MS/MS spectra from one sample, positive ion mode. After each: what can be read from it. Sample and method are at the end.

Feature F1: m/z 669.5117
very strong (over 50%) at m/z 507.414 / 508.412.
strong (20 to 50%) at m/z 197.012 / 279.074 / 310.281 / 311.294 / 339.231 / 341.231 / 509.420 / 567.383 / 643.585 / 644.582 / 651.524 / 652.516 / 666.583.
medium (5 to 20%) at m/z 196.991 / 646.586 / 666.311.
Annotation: Best ion formula, uncertain: C35H73O11+. A better scan would help confirm this. tR 337 s.

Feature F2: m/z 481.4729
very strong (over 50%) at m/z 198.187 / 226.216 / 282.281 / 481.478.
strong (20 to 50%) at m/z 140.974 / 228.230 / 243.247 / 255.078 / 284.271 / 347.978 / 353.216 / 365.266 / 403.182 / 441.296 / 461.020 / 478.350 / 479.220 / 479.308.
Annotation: The ion is C30H61N2O2+. A better scan would help confirm this. tR 390 s.

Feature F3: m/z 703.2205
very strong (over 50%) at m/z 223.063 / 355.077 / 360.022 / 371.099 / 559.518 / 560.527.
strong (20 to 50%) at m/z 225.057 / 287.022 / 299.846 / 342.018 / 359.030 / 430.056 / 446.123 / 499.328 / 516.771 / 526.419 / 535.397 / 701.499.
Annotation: Reads as siloxane background ion. A better scan would help confirm this. tR 365 s.

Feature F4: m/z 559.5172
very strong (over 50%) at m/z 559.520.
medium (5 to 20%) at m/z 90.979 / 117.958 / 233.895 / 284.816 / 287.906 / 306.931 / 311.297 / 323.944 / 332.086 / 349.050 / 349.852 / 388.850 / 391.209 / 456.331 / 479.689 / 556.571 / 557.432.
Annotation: Best ion formula, uncertain: C34H68N2NaO2+. This ion alone may not settle the call. tR 357 s.

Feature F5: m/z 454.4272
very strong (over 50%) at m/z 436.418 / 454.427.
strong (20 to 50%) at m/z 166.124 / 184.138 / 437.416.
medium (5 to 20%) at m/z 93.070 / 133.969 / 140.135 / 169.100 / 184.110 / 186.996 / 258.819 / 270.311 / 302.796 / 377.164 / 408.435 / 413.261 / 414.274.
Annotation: The ion is C28H56NO3+. A better scan would help confirm this. tR 352 s.

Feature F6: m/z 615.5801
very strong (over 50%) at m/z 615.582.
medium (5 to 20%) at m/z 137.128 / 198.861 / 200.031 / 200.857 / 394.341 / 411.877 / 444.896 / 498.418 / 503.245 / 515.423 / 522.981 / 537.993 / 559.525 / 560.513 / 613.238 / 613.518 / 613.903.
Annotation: Best ion formula, uncertain: C38H76N2NaO2+. This ion alone may not settle the call. tR 373 s.

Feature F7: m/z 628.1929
very strong (over 50%) at m/z 355.070 / 371.104.
strong (20 to 50%) at m/z 223.065 / 266.996 / 299.062 / 356.077 / 372.104 / 373.101.
medium (5 to 20%) at m/z 224.065 / 225.044 / 281.054 / 282.050 / 285.009 / 357.065 / 359.032 / 389.110 / 445.111 / 447.109.
Annotation: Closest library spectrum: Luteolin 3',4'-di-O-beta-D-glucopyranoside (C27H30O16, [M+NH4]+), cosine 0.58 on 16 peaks; too weak to name it. tR 344 s.

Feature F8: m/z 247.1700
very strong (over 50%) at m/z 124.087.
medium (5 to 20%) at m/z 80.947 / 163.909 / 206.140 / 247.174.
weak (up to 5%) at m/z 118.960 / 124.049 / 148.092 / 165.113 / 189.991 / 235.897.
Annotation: Best ion formula, uncertain: C16H23O2+. A better scan would help confirm this. tR 371 s.

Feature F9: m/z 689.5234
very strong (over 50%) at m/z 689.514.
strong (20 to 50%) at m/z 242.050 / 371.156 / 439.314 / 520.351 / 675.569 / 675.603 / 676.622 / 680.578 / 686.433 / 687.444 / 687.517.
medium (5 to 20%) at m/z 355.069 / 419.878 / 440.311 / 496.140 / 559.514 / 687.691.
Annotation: Best ion formula, uncertain: C36H74NaO10+. This ion alone may not settle the call. Some main peaks are unassigned, so the spectrum may be mixed. tR 359 s.

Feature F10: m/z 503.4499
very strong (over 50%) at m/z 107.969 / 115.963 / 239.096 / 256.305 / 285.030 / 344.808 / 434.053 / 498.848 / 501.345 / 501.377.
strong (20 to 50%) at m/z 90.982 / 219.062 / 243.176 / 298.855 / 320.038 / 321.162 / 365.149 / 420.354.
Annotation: Best ion formula, uncertain: C30H60N2NaO2+. This ion alone may not settle the call. Some main peaks are unassigned, so the spectrum may be mixed. tR 392 s.

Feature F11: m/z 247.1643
very strong (over 50%) at m/z 124.087 [C6H10N3+ (loss of C6H9N3)].
strong (20 to 50%) at m/z 125.090 / 247.168 [C12H19N6+ (precursor)].
medium (5 to 20%) at m/z 80.948 / 90.977 / 149.132 / 189.115 / 203.939.
weak (up to 5%) at m/z 77.946 / 123.923 / 131.937 / 148.084 / 160.115 / 188.001 / 207.142 / 207.990 / 212.878 / 213.015.
Annotation: Best ion formula, uncertain: C12H19N6+. A better scan would help confirm this. tR 405 s.

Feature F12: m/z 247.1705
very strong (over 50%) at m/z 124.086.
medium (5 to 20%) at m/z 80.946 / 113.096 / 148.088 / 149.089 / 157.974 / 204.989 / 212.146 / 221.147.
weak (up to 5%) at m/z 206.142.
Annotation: Best ion formula, uncertain: C16H23O2+. A better scan would help confirm this. Some main peaks are unassigned, so the spectrum may be mixed. tR 349 s.

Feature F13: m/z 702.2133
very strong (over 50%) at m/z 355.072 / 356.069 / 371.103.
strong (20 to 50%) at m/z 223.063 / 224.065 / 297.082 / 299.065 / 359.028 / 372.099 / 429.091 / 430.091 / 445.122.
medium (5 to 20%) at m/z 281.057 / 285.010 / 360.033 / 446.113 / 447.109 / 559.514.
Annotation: Reads as siloxane background ion. tR 363 s.

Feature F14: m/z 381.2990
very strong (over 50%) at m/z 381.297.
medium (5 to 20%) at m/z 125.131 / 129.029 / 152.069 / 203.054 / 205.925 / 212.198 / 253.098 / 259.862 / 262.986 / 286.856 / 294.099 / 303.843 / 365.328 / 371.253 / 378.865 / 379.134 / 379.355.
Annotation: The ion is C21H42NaO4+. This ion alone may not settle the call. tR 334 s.

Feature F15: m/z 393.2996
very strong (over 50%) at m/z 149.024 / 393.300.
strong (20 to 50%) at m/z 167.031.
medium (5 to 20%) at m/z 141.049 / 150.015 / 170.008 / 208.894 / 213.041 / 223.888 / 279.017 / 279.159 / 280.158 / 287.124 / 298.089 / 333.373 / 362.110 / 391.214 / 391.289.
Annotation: Best ion formula, uncertain: C22H42NaO4+. A better scan would help confirm this. tR 353 s.

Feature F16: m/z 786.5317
very strong (over 50%) at m/z 124.086.
strong (20 to 50%) at m/z 125.088 / 607.391 [C31H60O9P+ (loss of C11H17NO)] / 663.450 / 664.449.
medium (5 to 20%) at m/z 140.903 / 184.079 [C5H14NO6+] / 471.227 / 495.257 / 496.275 / 502.343 [C23H53NO8P+] / 551.332 [C27H52O9P+] / 553.003 / 597.837 / 608.395 / 665.450 [C38H66O7P+ (loss of C4H11NO3)] / 783.097 / 783.188.
Annotation: Best ion formula, uncertain: C42H77NO10P+. Class: Glycerophospholipids. A better scan would help confirm this. tR 383 s.

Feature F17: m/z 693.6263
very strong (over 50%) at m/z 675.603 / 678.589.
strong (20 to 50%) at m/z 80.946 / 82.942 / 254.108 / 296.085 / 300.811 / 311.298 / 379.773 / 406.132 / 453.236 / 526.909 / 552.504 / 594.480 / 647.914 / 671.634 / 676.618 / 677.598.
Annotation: Best ion formula, uncertain: C44H82N2NaO2+. This ion alone may not settle the call. tR 335 s.

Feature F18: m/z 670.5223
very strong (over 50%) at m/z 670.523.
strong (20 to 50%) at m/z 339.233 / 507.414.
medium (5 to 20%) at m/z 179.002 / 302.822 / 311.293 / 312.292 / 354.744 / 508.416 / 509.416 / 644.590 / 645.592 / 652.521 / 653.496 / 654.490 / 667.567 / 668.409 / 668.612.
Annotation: Candidate ion formulas, none certain: C38H72NO8+, score 0.61. Under C38H72NO8+: fragment formulas: 654.490 C37H68NO8+, 653.496 C38H69O8+, 507.414 C35H55O2+, 311.293 C20H39O2+. Mass differences fit NH3 to 653.496. tR 352 s.

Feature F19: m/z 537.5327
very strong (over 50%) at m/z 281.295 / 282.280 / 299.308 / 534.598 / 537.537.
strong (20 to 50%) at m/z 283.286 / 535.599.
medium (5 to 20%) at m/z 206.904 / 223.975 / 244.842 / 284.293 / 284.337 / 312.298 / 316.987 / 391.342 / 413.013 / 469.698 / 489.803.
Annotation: The ion is C34H69N2O2+. A better scan would help confirm this. tR 358 s.

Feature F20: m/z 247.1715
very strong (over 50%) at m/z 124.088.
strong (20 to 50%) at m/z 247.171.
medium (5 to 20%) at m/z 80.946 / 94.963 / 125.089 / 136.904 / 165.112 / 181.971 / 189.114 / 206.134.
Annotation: Best ion formula, uncertain: C16H23O2+. A better scan would help confirm this. tR 400 s.

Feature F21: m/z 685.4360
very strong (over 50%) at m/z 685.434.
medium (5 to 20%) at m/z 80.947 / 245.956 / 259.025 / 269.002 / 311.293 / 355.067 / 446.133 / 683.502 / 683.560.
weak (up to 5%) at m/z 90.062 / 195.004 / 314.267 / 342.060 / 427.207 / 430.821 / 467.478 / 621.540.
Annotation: The ion is C42H63NaO4P+. This ion alone may not settle the call. tR 376 s.

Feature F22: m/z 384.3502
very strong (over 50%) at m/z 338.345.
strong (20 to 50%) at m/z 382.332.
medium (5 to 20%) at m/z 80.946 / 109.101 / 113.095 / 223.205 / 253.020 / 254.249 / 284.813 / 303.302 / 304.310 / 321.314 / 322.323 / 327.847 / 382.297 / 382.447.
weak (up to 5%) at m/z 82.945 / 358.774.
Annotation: The ion is C23H46NO3+. A better scan would help confirm this. tR 329 s.

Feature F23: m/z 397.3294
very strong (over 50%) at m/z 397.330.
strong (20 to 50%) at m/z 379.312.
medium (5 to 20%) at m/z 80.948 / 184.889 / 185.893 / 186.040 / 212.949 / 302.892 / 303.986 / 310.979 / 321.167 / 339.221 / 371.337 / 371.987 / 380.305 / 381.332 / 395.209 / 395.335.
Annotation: Best ion formula, uncertain: C22H46NaO4+. This ion alone may not settle the call. tR 342 s.

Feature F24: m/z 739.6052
very strong (over 50%) at m/z 381.297.
medium (5 to 20%) at m/z 123.043 / 178.097 / 190.907 / 196.879 / 226.837 / 242.849 / 381.246 [C18H37O8+] / 382.298 / 382.768 / 433.299 / 455.271 / 455.794 / 513.090 / 598.937 / 644.656 / 650.062 / 735.770.
Annotation: The ion is C42H84NaO8+. A better scan would help confirm this. tR 333 s.

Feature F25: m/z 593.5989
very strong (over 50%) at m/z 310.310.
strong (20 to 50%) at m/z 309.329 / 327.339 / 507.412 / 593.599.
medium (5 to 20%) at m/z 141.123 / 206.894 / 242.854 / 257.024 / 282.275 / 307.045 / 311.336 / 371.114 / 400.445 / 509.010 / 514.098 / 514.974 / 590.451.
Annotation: Best ion formula, uncertain: C38H77N2O2+. tR 374 s.

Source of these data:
Instrument: maXis
Run type: blank
Title: DrugMetabolism
Repository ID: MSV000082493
